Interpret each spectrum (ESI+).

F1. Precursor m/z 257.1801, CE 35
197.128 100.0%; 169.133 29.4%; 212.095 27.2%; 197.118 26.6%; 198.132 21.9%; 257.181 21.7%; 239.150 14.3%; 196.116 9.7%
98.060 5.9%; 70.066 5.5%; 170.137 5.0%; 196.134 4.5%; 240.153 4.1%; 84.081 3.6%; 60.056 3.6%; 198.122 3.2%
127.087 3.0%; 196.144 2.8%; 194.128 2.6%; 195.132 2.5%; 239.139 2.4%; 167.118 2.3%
Fragments with one fitting formula: 70.066 C4H8N+. The spectrum may be mixed. It comes off at 893 s.

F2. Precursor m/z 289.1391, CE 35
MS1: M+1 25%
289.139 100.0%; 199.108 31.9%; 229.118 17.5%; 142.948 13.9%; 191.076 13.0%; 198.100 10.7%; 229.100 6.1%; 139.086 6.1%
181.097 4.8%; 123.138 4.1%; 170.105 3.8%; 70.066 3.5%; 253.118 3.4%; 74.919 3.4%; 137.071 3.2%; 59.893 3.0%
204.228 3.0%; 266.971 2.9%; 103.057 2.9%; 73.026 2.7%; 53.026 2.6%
Mass differences fit 2 H2O to 253.118, C2H4O2 to 229.118. Fragments with one fitting formula: 137.071 C7H9N2O+. It comes off at 948 s.

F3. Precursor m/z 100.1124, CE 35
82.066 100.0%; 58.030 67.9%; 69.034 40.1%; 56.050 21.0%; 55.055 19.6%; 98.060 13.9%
Ion C6H14N+, likely [M+H]+ of C6H13N; structure open. The spectrum may be mixed. It comes off at 971 s.

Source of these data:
Organism: Bacteroides fragilis
Instrument: Thermo Q-Exactive HF
Material: microbial cells
Treatment: 13C-labelled inulin tracer
Time: 24 h
Method: HILIC-HRMS
Strain: ATCC 25285
This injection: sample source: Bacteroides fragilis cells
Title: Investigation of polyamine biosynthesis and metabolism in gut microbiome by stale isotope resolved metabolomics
